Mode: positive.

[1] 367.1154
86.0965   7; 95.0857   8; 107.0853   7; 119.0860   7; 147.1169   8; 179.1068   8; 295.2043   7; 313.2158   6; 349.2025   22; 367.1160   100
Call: By mass alone: 147.1169 C11H15+, 119.0860 C9H11+, 107.0853 C8H11+, 95.0857 C7H11+, 86.0965 C5H12N+. tR 169 s.

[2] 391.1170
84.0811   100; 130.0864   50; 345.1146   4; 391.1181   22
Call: By mass alone: 130.0864 C6H12NO2+, 84.0811 C5H10N+. tR 172 s.

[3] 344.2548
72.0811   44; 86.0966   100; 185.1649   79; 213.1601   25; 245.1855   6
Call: Tentatively Val-Leu-Ile, CCC(C)C(NC(=O)C(CC(C)C)NC(=O)C(N)C(C)C)C(=O)O or a related isomer (C17H33N3O4, [M+H]+). Class: Polypeptides. tR 167 s.
Fragment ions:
  245.1855: C12H25N2O3+ (C5H9NO lost)
  213.1601: C11H21N2O2+ (C6H13NO2 lost)
  185.1649: C10H21N2O+ (C7H13NO3 lost)
  86.0966: C5H12N+
  72.0811: C4H10N+
Structure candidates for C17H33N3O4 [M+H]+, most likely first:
  Val-Ile-Ile, CCC(C)C(NC(=O)C(NC(=O)C(N)C(C)C)C(C)CC)C(=O)O, p=6%
  Val-Ile-Leu, CCC(C)C(NC(=O)C(N)C(C)C)C(=O)NC(CC(C)C)C(=O)O, p=4%
  Val-Leu-Ile, CCC(C)C(NC(=O)C(CC(C)C)NC(=O)C(N)C(C)C)C(=O)O, p=3%
  not listed, p=87%

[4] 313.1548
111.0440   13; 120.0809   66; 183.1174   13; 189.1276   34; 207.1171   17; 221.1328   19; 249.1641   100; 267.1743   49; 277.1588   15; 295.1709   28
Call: Likely Phe-Phe, NC(Cc1ccccc1)C(=O)NC(Cc1ccccc1)C(=O)O or a close isomer (C18H20N2O3, [M+H]+). tR 175 s.

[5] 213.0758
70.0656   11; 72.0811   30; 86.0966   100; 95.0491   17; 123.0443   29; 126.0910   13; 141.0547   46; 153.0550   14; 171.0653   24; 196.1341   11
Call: Mass differences fit C2H2O to 171.0653, C2H4O2 to 153.0550. By mass alone: 153.0550 C8H9O3+, 141.0547 C7H9O3+, 123.0443 C7H7O2+, 95.0491 C6H7O+, 70.0656 C4H8N+. tR 171 s.

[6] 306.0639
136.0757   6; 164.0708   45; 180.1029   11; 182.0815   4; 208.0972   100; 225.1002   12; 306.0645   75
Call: Formula candidates: C11H16NO7S+, score 0.90. Top candidate: [M+H]+ of C11H15NO7S. Under C11H16NO7S+: fragment formulas: 208.0972 C11H14NO3+, 182.0815 C9H12NO3+, 180.1029 C10H14NO2+, 164.0708 C9H10NO2+, 136.0757 C8H10NO+. tR 175 s.

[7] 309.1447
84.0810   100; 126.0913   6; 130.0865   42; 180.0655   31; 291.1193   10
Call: Formula candidates: C15H21N2O5+, score 0.84. Top candidate: [M+H]+ of C15H20N2O5. Under C15H21N2O5+: fragment formulas: 180.0655 C9H10NO3+, 130.0865 C6H12NO2+, 126.0913 C7H12NO+, 84.0810 C5H10N+. tR 175 s.

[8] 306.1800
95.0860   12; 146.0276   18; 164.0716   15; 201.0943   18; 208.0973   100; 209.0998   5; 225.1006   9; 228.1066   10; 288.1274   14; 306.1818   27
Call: Ion formula probably C16H24N3O3+. This scan alone may not settle the call. tR 173 s.
Fragment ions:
  306.1818: precursor
  208.0973: C11H14NO3+ (C5H10N2 lost)
  164.0716: C9H10NO2+ (C7H14N2O lost)
  95.0860: C7H11+

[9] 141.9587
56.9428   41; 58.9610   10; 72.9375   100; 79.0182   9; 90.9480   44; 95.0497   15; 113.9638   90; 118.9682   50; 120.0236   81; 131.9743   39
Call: Reads as inorganic or metal-containing ion. tR 174 s.

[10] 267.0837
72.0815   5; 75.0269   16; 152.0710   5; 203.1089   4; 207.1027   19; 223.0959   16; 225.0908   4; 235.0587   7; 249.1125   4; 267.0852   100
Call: Ion formula C11H16NaO6+; adduct and structure open. Another ion of the same compound would help confirm this. tR 169 s.

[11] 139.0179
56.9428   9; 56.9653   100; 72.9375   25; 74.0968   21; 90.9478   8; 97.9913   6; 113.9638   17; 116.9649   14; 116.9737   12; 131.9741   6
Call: Reads as inorganic or metal-containing ion. tR 176 s.

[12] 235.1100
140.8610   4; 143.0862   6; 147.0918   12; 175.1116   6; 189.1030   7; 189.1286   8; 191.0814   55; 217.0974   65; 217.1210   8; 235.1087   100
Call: C12H15N2O3+; most likely C12H14N2O3 as [M+H]+. No structure assigned. tR 174 s.
Fragment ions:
  235.1087: precursor
  217.0974: C12H13N2O2+ (H2O lost)
  191.0814: C10H11N2O2+ (C2H4O lost)
  189.1030: C11H13N2O+ (CH2O2 lost)
  147.0918: C9H11N2+ (C3H4O3 lost)
  143.0862: C11H11+ (CH4N2O3 lost)

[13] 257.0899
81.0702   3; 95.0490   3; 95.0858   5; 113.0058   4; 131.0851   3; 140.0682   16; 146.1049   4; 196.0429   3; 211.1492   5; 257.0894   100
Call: Ion formula probably C12H14N2NaO3+. This scan alone may not settle the call. tR 173 s.

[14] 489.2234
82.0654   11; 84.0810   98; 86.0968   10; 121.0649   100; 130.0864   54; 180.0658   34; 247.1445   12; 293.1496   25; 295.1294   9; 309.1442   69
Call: Formula candidates: C25H33N2O8+, score 0.59. Under C25H33N2O8+: peaks explained: 309.1442 C15H21N2O5+, 295.1294 C14H19N2O5+, 293.1496 C15H21N2O4+, 247.1445 C14H19N2O2+, 180.0658 C9H10NO3+, 130.0864 C6H12NO2+, 121.0649 C8H9O+, 86.0968 C5H12N+, 84.0810 C5H10N+, 82.0654 C5H8N+. tR 170 s.

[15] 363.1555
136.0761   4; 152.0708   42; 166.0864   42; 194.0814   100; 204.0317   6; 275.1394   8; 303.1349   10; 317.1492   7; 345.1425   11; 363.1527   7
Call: Ion formula probably C18H23N2O6+. tR 174 s.
Fragment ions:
  363.1527: precursor
  317.1492: C17H21N2O4+ (CH2O2 lost)
  303.1349: C16H19N2O4+ (C2H4O2 lost)
  275.1394: C15H19N2O3+ (C3H4O3 lost)
  194.0814: C10H12NO3+ (C8H11NO3 lost)
  166.0864: C9H12NO2+ (C9H11NO4 lost)
  152.0708: C8H10NO2+
  136.0761: C8H10NO+

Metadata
Species: Rattus norvegicus
Mass spectrometer: Q Exactive
Preparation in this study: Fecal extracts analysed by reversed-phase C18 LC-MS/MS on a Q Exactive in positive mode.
Material: feces
Treatment: prebiotic diet
Setting: normal light-dark cycle
Study: ONR Primary - Rat - fecal
Accession: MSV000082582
